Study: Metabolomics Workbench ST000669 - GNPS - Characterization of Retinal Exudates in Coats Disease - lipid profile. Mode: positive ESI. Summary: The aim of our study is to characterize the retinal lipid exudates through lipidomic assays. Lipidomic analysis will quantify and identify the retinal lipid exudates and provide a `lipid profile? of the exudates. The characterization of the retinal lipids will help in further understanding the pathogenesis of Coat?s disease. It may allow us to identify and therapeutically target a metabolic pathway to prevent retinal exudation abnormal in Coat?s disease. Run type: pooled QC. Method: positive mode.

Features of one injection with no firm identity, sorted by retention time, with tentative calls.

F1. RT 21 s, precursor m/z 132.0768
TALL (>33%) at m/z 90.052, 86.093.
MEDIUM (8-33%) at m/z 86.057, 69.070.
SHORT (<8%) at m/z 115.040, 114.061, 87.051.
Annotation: Small ions: 69.070 C5H9+. No formula scored well. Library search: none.

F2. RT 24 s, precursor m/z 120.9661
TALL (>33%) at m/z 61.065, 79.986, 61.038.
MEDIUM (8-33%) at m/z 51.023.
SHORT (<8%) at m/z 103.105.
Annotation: No formula scored well. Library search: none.

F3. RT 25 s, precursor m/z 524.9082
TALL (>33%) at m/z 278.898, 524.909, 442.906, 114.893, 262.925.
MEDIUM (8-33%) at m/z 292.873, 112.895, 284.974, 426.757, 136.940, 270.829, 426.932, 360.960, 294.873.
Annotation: Reads as inorganic or metal-containing ion.

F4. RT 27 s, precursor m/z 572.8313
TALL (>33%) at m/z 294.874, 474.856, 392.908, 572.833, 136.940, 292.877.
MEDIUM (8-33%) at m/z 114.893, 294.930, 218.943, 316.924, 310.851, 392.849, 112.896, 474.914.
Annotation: Reads as inorganic or metal-containing ion.

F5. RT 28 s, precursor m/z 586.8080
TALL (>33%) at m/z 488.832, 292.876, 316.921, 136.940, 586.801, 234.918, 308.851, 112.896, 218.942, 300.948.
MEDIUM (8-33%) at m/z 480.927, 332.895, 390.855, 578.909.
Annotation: Reads as inorganic or metal-containing ion.

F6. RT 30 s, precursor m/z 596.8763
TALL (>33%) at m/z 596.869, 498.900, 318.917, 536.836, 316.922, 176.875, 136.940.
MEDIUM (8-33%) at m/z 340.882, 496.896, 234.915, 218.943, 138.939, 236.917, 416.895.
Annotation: Reads as inorganic or metal-containing ion.

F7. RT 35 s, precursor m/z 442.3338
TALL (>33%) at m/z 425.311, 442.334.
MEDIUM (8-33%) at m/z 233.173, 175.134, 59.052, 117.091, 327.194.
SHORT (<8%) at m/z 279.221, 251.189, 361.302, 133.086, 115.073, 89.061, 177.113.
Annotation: Candidate ion formulas, none certain: C25H48NO3S+ 0.65. If C25H48NO3S+: main product ions: 425.311 C25H45O3S+, 175.134 C9H19O3+, 117.091 C6H13O2+. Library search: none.

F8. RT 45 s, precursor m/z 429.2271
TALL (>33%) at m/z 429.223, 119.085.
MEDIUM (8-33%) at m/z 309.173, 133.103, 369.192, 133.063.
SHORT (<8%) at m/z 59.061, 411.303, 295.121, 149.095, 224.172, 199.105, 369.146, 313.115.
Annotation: Small ions: 59.061 C2H7N2+. No formula scored well. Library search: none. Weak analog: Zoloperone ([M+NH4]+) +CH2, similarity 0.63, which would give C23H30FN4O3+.

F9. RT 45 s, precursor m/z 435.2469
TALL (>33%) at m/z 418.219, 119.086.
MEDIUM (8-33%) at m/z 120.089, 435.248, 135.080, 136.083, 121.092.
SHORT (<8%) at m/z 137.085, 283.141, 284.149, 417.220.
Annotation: Mass differences fit NH3 to 418.219. Small ions: 119.086 C9H11+. No formula scored well. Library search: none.

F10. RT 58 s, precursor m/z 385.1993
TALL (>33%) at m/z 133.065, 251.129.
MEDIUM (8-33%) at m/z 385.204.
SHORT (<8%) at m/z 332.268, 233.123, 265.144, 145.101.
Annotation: Likely formula C23H28O5 ([M+H]+, ion C23H29O5+).
Assigned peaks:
- 133.065 C9H9O+
- 251.129 C14H19O4+
- 385.204 precursor

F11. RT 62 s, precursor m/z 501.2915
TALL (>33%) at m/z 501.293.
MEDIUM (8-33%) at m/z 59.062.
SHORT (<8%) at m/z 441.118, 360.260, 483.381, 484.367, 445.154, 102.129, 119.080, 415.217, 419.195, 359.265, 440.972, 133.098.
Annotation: Small ions: 59.062 C2H7N2+. No formula scored well. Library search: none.

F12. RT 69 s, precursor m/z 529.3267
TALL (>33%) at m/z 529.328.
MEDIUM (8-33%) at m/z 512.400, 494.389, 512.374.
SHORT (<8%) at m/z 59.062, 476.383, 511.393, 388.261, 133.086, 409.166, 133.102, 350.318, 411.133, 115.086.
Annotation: Small ions: 133.102 C10H13+, 115.086 C5H11N2O+. No formula scored well. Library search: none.

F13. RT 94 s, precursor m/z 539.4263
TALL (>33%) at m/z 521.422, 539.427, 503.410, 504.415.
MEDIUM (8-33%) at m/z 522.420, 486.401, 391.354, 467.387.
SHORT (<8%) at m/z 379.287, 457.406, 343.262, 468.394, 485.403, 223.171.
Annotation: Likely formula C32H58O6 ([M+H]+, ion C32H59O6+).
Structure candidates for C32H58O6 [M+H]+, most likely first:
- 13,20-dioxodotriacontanedioic acid, O=C(O)CCCCCCCCCCCC(=O)CCCCCCC(=O)CCCCCCCCCCCC(=O)O, p=0.11
- none of these, p=0.89
Assigned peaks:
- 379.287 C23H39O4+
- 391.354 C26H47O2+
- 457.406 C31H53O2+
- 467.387 C32H51O2+
- 503.410 C32H55O4+
- 504.415 C32H56O4+•
- 521.422 C32H57O5+
- 539.427 precursor

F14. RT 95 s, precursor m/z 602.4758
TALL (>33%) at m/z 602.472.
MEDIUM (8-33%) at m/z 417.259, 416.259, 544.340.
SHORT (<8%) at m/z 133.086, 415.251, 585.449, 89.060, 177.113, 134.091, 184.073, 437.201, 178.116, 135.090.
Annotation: Mass differences fit NH3 to 585.449. Small ions: 89.060 C4H9O2+. Commonly read as 89.060 (polyethylene glycol unit), though other structures fit. No formula scored well. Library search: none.

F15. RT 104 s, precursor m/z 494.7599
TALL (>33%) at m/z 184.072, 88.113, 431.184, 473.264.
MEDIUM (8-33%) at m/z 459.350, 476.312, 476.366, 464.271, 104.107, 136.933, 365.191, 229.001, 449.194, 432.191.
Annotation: Small ions: 104.107 C5H14NO+, 88.113 C5H14N+. Commonly read as 104.107 (choline), though other structures fit. No formula scored well. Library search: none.

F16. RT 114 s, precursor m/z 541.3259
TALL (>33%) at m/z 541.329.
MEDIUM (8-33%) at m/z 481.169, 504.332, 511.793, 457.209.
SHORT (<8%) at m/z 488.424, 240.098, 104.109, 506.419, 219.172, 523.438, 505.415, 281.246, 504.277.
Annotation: No formula scored well. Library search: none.

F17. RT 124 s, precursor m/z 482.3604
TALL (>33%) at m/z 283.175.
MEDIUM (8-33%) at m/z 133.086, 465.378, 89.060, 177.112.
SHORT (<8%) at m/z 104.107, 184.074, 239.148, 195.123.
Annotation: Ion formula probably C24H53NO6P+.

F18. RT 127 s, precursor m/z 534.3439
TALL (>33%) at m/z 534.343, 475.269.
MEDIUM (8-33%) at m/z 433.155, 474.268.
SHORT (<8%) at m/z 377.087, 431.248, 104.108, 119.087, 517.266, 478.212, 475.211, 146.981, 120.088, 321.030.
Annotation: Mass differences fit C3H9N to 475.269. Small ions: 104.108 C5H14NO+. No formula scored well. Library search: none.

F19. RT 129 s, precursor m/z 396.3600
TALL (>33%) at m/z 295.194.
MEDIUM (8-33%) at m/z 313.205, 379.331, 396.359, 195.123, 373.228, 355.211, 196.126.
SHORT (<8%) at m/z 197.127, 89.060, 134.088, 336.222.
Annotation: Ion formula probably C21H48NO5+. What was isolated is the M+2 isotope of that ion.

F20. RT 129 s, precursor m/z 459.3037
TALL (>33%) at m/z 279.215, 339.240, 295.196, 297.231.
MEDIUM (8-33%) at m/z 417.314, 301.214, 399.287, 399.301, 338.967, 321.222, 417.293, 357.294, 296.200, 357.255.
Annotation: Ion formula probably C23H48KO6+. This ion alone may not settle the call.

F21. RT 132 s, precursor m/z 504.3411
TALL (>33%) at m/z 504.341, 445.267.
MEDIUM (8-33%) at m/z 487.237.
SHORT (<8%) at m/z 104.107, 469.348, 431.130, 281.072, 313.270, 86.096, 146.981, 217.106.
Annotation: Ion formula probably C24H52NNaO6P+.
Assigned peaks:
- 86.096 C5H12N+
- 104.107 C5H14NO+
- 445.267 C21H43NaO6P+
- 504.341 precursor

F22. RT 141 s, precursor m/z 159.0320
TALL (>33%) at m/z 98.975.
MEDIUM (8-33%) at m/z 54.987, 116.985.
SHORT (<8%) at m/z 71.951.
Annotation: Reads as inorganic or metal-containing ion.

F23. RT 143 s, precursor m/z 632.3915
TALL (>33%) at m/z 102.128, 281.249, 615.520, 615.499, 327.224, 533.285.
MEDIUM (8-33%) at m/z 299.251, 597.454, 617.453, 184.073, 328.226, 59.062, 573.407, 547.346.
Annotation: Small ions: 102.128 C6H16N+, 59.062 C2H7N2+. No formula scored well. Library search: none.

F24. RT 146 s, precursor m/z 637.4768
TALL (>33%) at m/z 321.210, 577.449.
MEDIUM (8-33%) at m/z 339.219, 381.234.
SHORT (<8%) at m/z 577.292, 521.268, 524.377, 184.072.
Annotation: Candidate ion formulas, none certain: C36H65N2O7+ 0.16. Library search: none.

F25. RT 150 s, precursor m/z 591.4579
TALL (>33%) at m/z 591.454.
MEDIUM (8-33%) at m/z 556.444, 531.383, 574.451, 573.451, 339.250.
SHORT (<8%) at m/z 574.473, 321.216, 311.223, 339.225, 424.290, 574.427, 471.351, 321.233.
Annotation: Mass differences fit H2O to 573.451. No formula scored well. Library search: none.

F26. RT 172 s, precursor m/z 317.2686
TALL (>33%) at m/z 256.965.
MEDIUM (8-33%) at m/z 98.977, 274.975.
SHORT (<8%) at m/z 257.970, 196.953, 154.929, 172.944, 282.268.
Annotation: Likely formula C18H36O4 ([M+H]+, ion C18H37O4+). Some main peaks are unassigned, so the spectrum may be mixed.

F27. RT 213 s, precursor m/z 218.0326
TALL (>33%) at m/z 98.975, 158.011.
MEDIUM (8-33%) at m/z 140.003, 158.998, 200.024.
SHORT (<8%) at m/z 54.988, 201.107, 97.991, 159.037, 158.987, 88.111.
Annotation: Probably not a sample metabolite as such: calcium adduct ion, CaC6H12NO5+.

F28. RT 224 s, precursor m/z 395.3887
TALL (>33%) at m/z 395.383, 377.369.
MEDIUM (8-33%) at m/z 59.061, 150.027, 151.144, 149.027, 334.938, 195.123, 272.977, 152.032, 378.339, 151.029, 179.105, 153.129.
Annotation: Small ions: 59.061 C2H7N2+. No formula scored well. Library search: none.

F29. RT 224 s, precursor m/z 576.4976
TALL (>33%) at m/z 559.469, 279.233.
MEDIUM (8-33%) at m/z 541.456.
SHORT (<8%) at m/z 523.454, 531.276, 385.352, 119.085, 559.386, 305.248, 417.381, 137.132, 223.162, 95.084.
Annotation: Mass differences fit NH3 to 559.469. Candidate ion formulas, none certain: C36H66NO4+ 0.88; C34H67NNaO4+ 0.11. The first would be C36H62O4 as [M+NH4]+. If C36H66NO4+: peaks explained: 559.469 C36H63O4+, 523.454 C36H59O2+, 279.233 C18H31O2+. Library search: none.
